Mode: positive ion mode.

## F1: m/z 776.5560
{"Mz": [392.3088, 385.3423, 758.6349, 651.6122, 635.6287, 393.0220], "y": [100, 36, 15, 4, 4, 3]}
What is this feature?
Ion formula C45H79NO7P+; adduct and structure open. A better scan would help confirm this. Retention time: 1292 s.

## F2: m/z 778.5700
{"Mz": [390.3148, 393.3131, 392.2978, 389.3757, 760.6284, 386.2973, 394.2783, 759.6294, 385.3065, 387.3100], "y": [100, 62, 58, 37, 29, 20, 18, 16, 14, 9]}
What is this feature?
Ion formula C45H81NO7P+; adduct and structure open. A better scan would help confirm this. Confidence 0.94. Retention time: 1299 s.
Annotated peaks: 389.3757 = C27H49O+; 390.3148 = C28H40N+

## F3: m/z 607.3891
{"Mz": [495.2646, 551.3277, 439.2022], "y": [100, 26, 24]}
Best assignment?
Likely formula C38H55O4P ([M+H]+, ion C38H56O4P+). Confidence 0.88. Retention time: 1272 s.
Annotated peaks: 439.2022 = C26H32O4P+ (C12H24 lost); 495.2646 = C30H40O4P+ (C8H16 lost); 551.3277 = C34H48O4P+ (C4H8 lost)
Possible structures for C38H55O4P [M+H]+ (probability): CC(C)(C)c1ccc(OP(=O)(Oc2ccc(C(C)(C)C)cc2C(C)(C)C)Oc2ccc(C(C)(C)C)cc2C(C)(C)C)cc1 (in silico) (0.16); (2-tert-butylphenyl) bis(2,4-ditert-butylphenyl) phosphate, CC(C)(C)c1ccc(OP(=O)(Oc2ccccc2C(C)(C)C)Oc2ccc(C(C)(C)C)cc2C(C)(C)C)c(C(C)(C)C)c1 (0.04); other (0.80)

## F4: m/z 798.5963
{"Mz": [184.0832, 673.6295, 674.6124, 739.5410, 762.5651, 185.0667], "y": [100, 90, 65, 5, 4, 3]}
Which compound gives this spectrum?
Tentative composition C45H85NO8P+. A better scan would help confirm this. Retention time: 1216 s.

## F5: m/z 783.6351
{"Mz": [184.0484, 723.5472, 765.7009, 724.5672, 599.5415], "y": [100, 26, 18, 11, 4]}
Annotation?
Likely the lipid SM 40:3;O2 (C45H87N2O6P, [M+H]+). A better scan would help confirm this. Confidence 0.85. Retention time: 1245 s.

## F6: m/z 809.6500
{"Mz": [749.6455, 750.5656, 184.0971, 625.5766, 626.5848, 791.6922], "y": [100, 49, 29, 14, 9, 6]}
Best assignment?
Tentative composition C47H90N2O6P+. A better scan would help confirm this. Retention time: 1270 s.

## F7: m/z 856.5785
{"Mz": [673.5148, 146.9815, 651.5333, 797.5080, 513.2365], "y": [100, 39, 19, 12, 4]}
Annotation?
A weak lead: PC 40:6, C48H84NO8P, [M+Na]+. Confidence 0.61. Retention time: 1218 s.
Annotated peaks: 146.9815 = C2H5NaO4P+; 513.2365 = C27H39NaO6P+; 651.5333 = C43H71O4+; 797.5080 = C45H75NaO8P+ (C3H9N lost)

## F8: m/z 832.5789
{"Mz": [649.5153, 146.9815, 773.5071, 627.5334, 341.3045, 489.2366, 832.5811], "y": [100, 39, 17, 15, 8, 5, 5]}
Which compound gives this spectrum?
A weak lead: PC 38:4, C46H84NO8P, [M+Na]+. Confidence 0.50. Retention time: 1243 s.
Annotated peaks: 146.9815 = C2H5NaO4P+; 341.3045 = C21H41O3+; 489.2366 = C25H39NaO6P+; 627.5334 = C41H71O4+; 773.5071 = C43H75NaO8P+ (C3H9N lost); 832.5811 = C46H84NNaO8P+ precursor

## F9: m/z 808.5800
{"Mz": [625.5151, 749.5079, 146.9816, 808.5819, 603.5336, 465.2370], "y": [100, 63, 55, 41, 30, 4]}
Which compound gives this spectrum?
Tentative composition C44H84NNaO8P+. Confidence 0.64. Retention time: 1253 s.
Annotated peaks: 146.9816 = C2H5NaO4P+; 603.5336 = C39H71O4+; 749.5079 = C41H75NaO8P+ (C3H9N lost); 808.5819 = C44H84NNaO8P+ precursor

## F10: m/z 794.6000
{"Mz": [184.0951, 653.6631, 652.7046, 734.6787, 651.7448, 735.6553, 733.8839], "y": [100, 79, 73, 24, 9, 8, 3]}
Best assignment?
Ion formula C46H85NO7P+; adduct and structure open. A better scan would help confirm this. Much of the strong signal is not assigned to this ion. Retention time: 1247 s.

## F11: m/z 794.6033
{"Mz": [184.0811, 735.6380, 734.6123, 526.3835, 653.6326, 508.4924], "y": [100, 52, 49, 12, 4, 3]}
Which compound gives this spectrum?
Tentative composition C46H85NO7P+. Retention time: 1298 s.

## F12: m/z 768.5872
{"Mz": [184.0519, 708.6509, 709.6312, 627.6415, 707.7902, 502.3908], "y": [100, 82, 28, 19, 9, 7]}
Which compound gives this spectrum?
Tentative composition C44H83NO7P+. Much of the strong signal is not assigned to this ion. Retention time: 1218 s.

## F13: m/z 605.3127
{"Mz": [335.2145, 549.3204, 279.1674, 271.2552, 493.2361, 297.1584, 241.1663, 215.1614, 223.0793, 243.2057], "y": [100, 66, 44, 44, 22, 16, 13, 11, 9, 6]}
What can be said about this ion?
Ion formula C33H51O6P2+; adduct and structure open. A better scan would help confirm this. Retention time: 1224 s.

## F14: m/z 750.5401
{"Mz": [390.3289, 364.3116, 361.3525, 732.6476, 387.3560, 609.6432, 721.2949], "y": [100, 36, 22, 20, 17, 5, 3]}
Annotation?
Tentative composition C43H77NO7P+. A better scan would help confirm this. Retention time: 1222 s.

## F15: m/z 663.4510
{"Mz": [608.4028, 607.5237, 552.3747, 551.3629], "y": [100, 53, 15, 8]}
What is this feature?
Ion formula C42H64O4P+; adduct and structure open. A better scan would help confirm this. Retention time: 1270 s.

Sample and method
MS platform: LTQ Velos ETD
Study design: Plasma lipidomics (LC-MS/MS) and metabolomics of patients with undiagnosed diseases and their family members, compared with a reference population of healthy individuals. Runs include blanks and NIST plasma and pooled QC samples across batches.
Method: LC-MS/MS lipidomics, positive mode
Run type: pooled QC
Dataset: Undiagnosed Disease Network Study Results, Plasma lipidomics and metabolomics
